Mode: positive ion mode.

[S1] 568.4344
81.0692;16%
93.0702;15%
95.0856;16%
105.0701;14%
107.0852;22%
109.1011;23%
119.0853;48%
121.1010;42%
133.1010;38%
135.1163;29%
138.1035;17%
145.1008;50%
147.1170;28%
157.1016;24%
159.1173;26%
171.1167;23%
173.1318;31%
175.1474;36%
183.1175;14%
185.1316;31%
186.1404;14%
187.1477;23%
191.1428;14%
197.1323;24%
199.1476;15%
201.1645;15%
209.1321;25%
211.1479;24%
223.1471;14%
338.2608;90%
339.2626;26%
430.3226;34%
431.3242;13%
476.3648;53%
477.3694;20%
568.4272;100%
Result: By mass alone: 171.1167 C13H15+, 159.1173 C12H15+, 157.1016 C12H13+, 147.1170 C11H15+, 145.1008 C11H13+, 133.1010 C10H13+, 121.1010 C9H13+, 119.0853 C9H11+, 109.1011 C8H13+, 105.0701 C8H9+, 95.0856 C7H11+, 93.0702 C7H9+. Formula candidates: C31H58N3O6+, score 0.15. Eluted at 23.7 min.

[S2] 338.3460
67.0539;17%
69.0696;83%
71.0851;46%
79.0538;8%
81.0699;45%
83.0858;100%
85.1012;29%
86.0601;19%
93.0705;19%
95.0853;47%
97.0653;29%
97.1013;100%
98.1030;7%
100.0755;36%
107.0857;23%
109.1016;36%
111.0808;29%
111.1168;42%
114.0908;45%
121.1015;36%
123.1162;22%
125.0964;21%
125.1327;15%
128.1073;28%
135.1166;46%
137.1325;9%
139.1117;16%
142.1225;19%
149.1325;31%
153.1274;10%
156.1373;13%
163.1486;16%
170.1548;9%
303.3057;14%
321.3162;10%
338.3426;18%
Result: Likely formula C22H43NO ([M+H]+, ion C22H44NO+). (p = 0.95). Eluted at 23.7 min.
Peak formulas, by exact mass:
338.3426 C22H44NO+ precursor
321.3162 C22H41O+ loss of NH3
303.3057 C22H39+ loss of H2O + NH3
170.1548 C10H20NO+ loss of C12H24
163.1486 C12H19+ loss of C10H25NO
156.1373 C9H18NO+ loss of C13H26
153.1274 C10H17O+ loss of C12H27N
149.1325 C11H17+ loss of C11H27NO
142.1225 C8H16NO+ loss of C14H28
139.1117 C9H15O+ loss of C13H29N
137.1325 C10H17+
135.1166 C10H15+
128.1073 C7H14NO+
125.1327 C9H17+
125.0964 C8H13O+
123.1162 C9H15+
121.1015 C9H13+
114.0908 C6H12NO+
111.1168 C8H15+
111.0808 C7H11O+
109.1016 C8H13+
107.0857 C8H11+
100.0755 C5H10NO+
97.1013 C7H13+
97.0653 C6H9O+
95.0853 C7H11+
93.0705 C7H9+
86.0601 C4H8NO+
85.1012 C6H13+
83.0858 C6H11+
81.0699 C6H9+
79.0538 C6H7+
71.0851 C5H11+
69.0696 C5H9+
67.0539 C5H7+

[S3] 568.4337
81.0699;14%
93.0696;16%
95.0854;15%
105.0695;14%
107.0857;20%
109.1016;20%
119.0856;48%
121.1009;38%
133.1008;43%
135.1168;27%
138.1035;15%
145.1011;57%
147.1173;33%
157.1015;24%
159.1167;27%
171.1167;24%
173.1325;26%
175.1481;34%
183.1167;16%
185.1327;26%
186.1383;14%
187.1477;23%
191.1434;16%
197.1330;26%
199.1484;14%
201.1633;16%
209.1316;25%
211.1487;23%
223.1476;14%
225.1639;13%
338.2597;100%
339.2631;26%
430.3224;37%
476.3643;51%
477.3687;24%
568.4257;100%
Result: By mass alone: 173.1325 C13H17+, 171.1167 C13H15+, 159.1167 C12H15+, 157.1015 C12H13+, 147.1173 C11H15+, 145.1011 C11H13+, 135.1168 C10H15+, 121.1009 C9H13+, 119.0856 C9H11+, 109.1016 C8H13+, 107.0857 C8H11+, 95.0854 C7H11+, 81.0699 C6H9+. Eluted at 23.7 min.

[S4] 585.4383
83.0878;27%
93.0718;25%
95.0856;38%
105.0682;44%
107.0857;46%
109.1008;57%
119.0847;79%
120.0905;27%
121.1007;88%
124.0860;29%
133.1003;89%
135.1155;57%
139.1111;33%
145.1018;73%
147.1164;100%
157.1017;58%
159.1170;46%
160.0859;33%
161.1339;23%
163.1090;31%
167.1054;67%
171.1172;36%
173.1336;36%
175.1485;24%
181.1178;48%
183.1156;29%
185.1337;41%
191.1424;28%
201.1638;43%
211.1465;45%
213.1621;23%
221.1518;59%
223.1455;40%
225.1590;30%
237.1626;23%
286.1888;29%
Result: Best ion formula, uncertain: C33H61O8+. (p = 0.51). Eluted at 23.7 min.
Peak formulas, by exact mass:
237.1626 C18H21+
223.1455 C17H19+
221.1518 C14H21O2+
213.1621 C16H21+
211.1465 C16H19+
201.1638 C15H21+
191.1424 C13H19O+
185.1337 C14H17+
183.1156 C14H15+
175.1485 C13H19+
173.1336 C13H17+
171.1172 C13H15+
167.1054 C10H15O2+
159.1170 C12H15+
157.1017 C12H13+
147.1164 C11H15+
145.1018 C11H13+
139.1111 C9H15O+
135.1155 C10H15+
133.1003 C10H13+
121.1007 C9H13+
119.0847 C9H11+
109.1008 C8H13+
107.0857 C8H11+
105.0682 C8H9+
95.0856 C7H11+

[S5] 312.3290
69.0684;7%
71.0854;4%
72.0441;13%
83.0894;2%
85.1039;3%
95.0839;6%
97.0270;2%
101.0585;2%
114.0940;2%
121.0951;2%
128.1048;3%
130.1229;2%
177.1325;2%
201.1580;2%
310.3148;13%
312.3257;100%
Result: By mass alone: 72.0441 C3H6NO+, 71.0854 C5H11+, 69.0684 C5H9+. Eluted at 23.7 min.

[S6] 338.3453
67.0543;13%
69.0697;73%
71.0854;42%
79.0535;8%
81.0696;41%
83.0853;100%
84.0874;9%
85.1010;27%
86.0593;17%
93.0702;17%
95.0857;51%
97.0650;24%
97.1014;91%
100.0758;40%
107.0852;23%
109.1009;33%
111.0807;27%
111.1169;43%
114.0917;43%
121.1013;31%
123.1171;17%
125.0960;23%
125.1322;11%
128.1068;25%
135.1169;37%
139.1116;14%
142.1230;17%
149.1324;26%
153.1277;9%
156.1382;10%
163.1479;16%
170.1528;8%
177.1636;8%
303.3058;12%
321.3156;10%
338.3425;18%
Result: Likely formula C22H43NO ([M+H]+, ion C22H44NO+). Class: Fatty Acyls. (p = 0.95). Eluted at 23.8 min.
Peak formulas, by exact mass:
338.3425 C22H44NO+ precursor
321.3156 C22H41O+ loss of NH3
303.3058 C22H39+ loss of H2O + NH3
177.1636 C13H21+ loss of C9H23NO
170.1528 C10H20NO+ loss of C12H24
163.1479 C12H19+ loss of C10H25NO
156.1382 C9H18NO+ loss of C13H26
153.1277 C10H17O+ loss of C12H27N
149.1324 C11H17+ loss of C11H27NO
142.1230 C8H16NO+ loss of C14H28
139.1116 C9H15O+ loss of C13H29N
135.1169 C10H15+
128.1068 C7H14NO+
125.1322 C9H17+
125.0960 C8H13O+
123.1171 C9H15+
121.1013 C9H13+
114.0917 C6H12NO+
111.1169 C8H15+
111.0807 C7H11O+
109.1009 C8H13+
107.0852 C8H11+
100.0758 C5H10NO+
97.1014 C7H13+
97.0650 C6H9O+
95.0857 C7H11+
93.0702 C7H9+
86.0593 C4H8NO+
85.1010 C6H13+
83.0853 C6H11+
81.0696 C6H9+
79.0535 C6H7+
71.0854 C5H11+
69.0697 C5H9+
67.0543 C5H7+

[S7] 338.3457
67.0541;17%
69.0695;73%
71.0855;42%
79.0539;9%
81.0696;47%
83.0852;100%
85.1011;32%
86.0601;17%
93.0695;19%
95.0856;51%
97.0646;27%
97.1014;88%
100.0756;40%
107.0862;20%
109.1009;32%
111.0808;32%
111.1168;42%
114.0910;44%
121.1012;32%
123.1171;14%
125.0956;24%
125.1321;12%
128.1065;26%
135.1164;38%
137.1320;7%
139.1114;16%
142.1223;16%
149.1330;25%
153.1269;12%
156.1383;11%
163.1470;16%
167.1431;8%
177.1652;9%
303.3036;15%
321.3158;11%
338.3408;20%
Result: Likely formula C22H43NO ([M+H]+, ion C22H44NO+). (p = 0.95). Eluted at 23.8 min.
Peak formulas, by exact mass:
338.3408 C22H44NO+ precursor
321.3158 C22H41O+ loss of NH3
303.3036 C22H39+ loss of H2O + NH3
167.1431 C11H19O+ loss of C11H25N
163.1470 C12H19+ loss of C10H25NO
156.1383 C9H18NO+ loss of C13H26
153.1269 C10H17O+ loss of C12H27N
149.1330 C11H17+ loss of C11H27NO
142.1223 C8H16NO+ loss of C14H28
139.1114 C9H15O+ loss of C13H29N
137.1320 C10H17+
135.1164 C10H15+
128.1065 C7H14NO+
125.1321 C9H17+
125.0956 C8H13O+
123.1171 C9H15+
121.1012 C9H13+
114.0910 C6H12NO+
111.1168 C8H15+
111.0808 C7H11O+
109.1009 C8H13+
107.0862 C8H11+
100.0756 C5H10NO+
97.1014 C7H13+
97.0646 C6H9O+
95.0856 C7H11+
93.0695 C7H9+
86.0601 C4H8NO+
85.1011 C6H13+
83.0852 C6H11+
81.0696 C6H9+
79.0539 C6H7+
71.0855 C5H11+
69.0695 C5H9+
67.0541 C5H7+

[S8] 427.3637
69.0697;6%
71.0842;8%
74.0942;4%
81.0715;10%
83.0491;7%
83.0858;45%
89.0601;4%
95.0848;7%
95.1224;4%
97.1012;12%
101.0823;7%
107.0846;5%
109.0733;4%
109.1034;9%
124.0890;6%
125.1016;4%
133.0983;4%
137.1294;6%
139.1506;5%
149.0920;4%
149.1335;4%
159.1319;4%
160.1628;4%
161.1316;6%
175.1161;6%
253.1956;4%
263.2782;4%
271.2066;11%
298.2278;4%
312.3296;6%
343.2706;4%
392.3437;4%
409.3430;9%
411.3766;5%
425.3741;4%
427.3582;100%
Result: By mass alone: 149.1335 C11H17+, 97.1012 C7H13+, 89.0601 C4H9O2+, 83.0858 C6H11+, 71.0842 C5H11+, 69.0697 C5H9+. Eluted at 23.8 min.

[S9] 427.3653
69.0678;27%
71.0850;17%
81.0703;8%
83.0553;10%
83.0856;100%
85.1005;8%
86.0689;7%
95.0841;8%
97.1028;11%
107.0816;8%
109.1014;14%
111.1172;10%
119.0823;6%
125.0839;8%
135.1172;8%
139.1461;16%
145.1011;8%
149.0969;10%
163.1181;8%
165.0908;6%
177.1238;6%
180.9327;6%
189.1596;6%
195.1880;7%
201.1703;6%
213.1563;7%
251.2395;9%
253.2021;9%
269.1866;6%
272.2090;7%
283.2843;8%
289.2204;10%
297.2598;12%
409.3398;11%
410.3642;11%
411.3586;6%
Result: By mass alone: 145.1011 C11H13+, 135.1172 C10H15+, 111.1172 C8H15+, 109.1014 C8H13+, 85.1005 C6H13+, 83.0856 C6H11+, 81.0703 C6H9+, 71.0850 C5H11+. Formula candidates: C23H47N4O3+, score 0.15. Eluted at 23.8 min.

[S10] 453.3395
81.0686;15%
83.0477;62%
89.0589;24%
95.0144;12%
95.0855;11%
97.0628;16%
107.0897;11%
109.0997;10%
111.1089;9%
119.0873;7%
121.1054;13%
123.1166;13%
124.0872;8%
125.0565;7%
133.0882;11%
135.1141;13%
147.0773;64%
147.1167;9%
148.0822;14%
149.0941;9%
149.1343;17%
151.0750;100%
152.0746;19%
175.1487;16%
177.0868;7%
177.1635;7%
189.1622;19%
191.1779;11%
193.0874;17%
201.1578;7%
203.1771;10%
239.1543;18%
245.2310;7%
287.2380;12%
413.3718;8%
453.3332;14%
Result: By mass alone: 147.1167 C11H15+, 123.1166 C9H15+, 95.0855 C7H11+, 89.0589 C4H9O2+. Commonly read as 89.0589 (polyethylene glycol unit), though other structures fit. Eluted at 23.8 min.

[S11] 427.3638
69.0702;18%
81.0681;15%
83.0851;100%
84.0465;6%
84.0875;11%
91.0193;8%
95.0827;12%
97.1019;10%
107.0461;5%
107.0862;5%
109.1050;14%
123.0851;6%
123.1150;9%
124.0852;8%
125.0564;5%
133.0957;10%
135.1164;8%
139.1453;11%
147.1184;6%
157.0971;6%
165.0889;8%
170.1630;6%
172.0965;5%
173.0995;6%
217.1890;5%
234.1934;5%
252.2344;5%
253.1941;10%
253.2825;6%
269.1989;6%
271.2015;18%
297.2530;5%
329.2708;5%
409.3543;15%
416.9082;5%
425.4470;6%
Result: By mass alone: 133.0957 C5H13N2O2+, 107.0862 C8H11+, 97.1019 C7H13+, 83.0851 C6H11+, 69.0702 C5H9+. Formula candidates: C23H47N4O3+, score 0.47. Eluted at 23.8 min.

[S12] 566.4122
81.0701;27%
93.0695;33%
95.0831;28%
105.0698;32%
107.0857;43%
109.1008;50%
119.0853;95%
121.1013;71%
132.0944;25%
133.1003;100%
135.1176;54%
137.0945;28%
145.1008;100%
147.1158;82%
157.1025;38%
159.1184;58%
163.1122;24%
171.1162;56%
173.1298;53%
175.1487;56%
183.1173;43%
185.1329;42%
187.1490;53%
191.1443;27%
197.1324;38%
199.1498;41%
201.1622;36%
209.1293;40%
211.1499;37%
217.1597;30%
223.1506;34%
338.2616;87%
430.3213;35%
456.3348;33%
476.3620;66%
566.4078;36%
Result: By mass alone: 145.1008 C11H13+, 135.1176 C10H15+, 121.1013 C9H13+, 119.0853 C9H11+, 107.0857 C8H11+, 105.0698 C8H9+, 81.0701 C6H9+. Eluted at 23.9 min.

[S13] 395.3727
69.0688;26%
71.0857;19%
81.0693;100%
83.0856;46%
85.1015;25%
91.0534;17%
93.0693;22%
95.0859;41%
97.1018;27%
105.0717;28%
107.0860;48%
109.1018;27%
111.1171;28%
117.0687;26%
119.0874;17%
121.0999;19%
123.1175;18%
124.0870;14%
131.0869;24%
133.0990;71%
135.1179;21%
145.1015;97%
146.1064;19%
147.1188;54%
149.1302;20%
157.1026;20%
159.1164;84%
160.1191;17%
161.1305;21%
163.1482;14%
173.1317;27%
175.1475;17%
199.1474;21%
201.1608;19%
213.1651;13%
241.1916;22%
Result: Likely formula C29H50O2 ([M+H-2H2O]+, ion C29H47+). A better scan would help confirm this. (p = 0.80). Eluted at 23.9 min.
Peak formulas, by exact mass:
213.1651 C16H21+ loss of C13H26
199.1474 C15H19+ loss of C14H28
175.1475 C13H19+
173.1317 C13H17+
163.1482 C12H19+
161.1305 C12H17+
159.1164 C12H15+
145.1015 C11H13+
135.1179 C10H15+
123.1175 C9H15+
121.0999 C9H13+
117.0687 C9H9+
111.1171 C8H15+
109.1018 C8H13+
107.0860 C8H11+
97.1018 C7H13+
95.0859 C7H11+
93.0693 C7H9+
91.0534 C7H7+
85.1015 C6H13+
83.0856 C6H11+
81.0693 C6H9+
71.0857 C5H11+
69.0688 C5H9+

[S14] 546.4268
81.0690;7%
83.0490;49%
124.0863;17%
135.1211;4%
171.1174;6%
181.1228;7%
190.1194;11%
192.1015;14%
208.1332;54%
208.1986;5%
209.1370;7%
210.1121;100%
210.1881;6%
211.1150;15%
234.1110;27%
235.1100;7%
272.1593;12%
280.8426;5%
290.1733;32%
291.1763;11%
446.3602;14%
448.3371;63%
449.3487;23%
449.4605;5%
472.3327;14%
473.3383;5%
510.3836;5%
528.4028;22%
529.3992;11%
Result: Neutral losses: NH3 to 529.3992. Formula candidates: C32H56N3O4+, score 0.20. Eluted at 23.9 min.

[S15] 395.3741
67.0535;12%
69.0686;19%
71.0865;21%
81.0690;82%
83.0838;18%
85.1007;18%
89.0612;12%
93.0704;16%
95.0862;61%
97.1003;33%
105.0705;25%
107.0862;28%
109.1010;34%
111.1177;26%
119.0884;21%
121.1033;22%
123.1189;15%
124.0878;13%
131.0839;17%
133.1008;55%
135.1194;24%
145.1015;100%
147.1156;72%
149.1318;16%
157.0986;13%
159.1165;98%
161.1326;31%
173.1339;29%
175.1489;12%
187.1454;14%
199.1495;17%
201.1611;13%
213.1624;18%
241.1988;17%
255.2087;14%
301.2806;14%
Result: Likely formula C29H50O2 ([M+H-2H2O]+, ion C29H47+). (p = 0.85). Eluted at 23.9 min.
Peak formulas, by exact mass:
255.2087 C19H27+ loss of C10H20
213.1624 C16H21+ loss of C13H26
199.1495 C15H19+ loss of C14H28
175.1489 C13H19+
161.1326 C12H17+
159.1165 C12H15+
149.1318 C11H17+
147.1156 C11H15+
145.1015 C11H13+
133.1008 C10H13+
131.0839 C10H11+
111.1177 C8H15+
109.1010 C8H13+
107.0862 C8H11+
105.0705 C8H9+
97.1003 C7H13+
95.0862 C7H11+
93.0704 C7H9+
85.1007 C6H13+
83.0838 C6H11+
81.0690 C6H9+
71.0865 C5H11+
69.0686 C5H9+
67.0535 C5H7+

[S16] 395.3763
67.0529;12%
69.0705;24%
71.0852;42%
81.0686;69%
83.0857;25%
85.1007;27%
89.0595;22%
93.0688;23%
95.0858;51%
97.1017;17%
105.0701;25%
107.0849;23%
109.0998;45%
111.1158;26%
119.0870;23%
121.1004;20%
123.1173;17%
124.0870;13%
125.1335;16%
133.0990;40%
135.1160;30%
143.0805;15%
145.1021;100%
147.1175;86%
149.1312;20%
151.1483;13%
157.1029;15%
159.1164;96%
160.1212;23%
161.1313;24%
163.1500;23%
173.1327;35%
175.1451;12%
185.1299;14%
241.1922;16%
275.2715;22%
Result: By mass alone: 173.1327 C13H17+, 151.1483 C11H19+, 125.1335 C9H17+, 123.1173 C9H15+, 111.1158 C8H15+, 105.0701 C8H9+, 97.1017 C7H13+, 95.0858 C7H11+, 89.0595 C4H9O2+, 85.1007 C6H13+, 83.0857 C6H11+, 71.0852 C5H11+, 69.0705 C5H9+. Commonly read as 89.0595 (polyethylene glycol unit), though other structures fit. Formula candidates: C23H47N4O+, score 0.09. Eluted at 23.9 min.

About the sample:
Listed for the study as a whole: Myoporeae, Eremophila, Bontia daphnoides, Myoporum
Instrument: micrOTOF-Q II
Preparation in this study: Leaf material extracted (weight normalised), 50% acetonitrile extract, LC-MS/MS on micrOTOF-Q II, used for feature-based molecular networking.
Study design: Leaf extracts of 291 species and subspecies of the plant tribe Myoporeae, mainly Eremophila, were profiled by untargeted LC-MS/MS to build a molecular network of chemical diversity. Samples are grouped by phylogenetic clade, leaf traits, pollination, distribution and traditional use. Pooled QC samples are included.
Sample: material: leaf extract
Study: Plant tribe Myoporeae: 291 species and subspecies
